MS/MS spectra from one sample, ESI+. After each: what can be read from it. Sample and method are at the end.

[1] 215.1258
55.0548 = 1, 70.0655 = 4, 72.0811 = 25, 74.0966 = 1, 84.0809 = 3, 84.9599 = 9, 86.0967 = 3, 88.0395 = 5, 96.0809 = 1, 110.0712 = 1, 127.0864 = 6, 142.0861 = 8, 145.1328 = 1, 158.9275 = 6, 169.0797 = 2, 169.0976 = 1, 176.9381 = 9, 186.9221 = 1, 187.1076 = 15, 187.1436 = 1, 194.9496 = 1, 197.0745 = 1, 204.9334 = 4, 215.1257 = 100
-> Reads as inorganic or metal-containing ion. A better scan would help confirm this. (p = 0.78). Elutes at 2.2 min.

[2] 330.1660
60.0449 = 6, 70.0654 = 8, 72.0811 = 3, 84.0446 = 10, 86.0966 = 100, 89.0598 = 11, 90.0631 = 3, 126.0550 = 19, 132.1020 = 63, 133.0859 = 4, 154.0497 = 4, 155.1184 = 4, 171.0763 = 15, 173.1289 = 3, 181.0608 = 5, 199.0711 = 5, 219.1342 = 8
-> Ion C14H24N3O6+, likely [M+H]+ of C14H23N3O6; structure open. Class: Carboxylic acids and derivatives. (p = 0.76). Elutes at 2.2 min.
Ranked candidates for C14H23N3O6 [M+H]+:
  CC(C)CC(NC(=O)C(CO)NC(=O)C1CCC(=O)N1)C(=O)O (in silico), p=7%
  CCC(C)C(NC(=O)C(CO)NC(=O)C1CCC(=O)N1)C(=O)O (in silico), p=7%
  none of these, p=86%
Peaks:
  60.0449: C2H6NO+
  70.0654: C4H8N+
  84.0446: C4H6NO+
  86.0966: C5H12N+
  89.0598: C4H9O2+
  126.0550: C6H8NO2+
  132.1020: C6H14NO2+
  133.0859: C6H13O3+
  154.0497: C7H8NO3+
  155.1184: C8H15N2O+
  171.0763: C7H11N2O3+
  181.0608: C8H9N2O3+
  199.0711: C8H11N2O4+
  219.1342: C9H19N2O4+

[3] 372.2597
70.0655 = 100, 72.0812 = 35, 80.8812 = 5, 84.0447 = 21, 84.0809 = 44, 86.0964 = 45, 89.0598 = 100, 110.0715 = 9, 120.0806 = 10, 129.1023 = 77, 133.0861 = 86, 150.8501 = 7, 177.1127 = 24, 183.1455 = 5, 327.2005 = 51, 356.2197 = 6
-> Ion formula C16H38NO8+; adduct and structure open. Class: Organooxygen compounds. A better scan would help confirm this. (p = 0.94). Elutes at 2.3 min.
Peaks:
  89.0598: C4H9O2+
  133.0861: C6H13O3+
  177.1127: C8H17O4+
  327.2005: C14H31O8+ loss of C2H7N

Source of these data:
Species: Homo sapiens
MS platform: Q Exactive
Sample metadata: extract: 80% methanol; time: waking; material: saliva
Study: SEED - Saliva Dataset
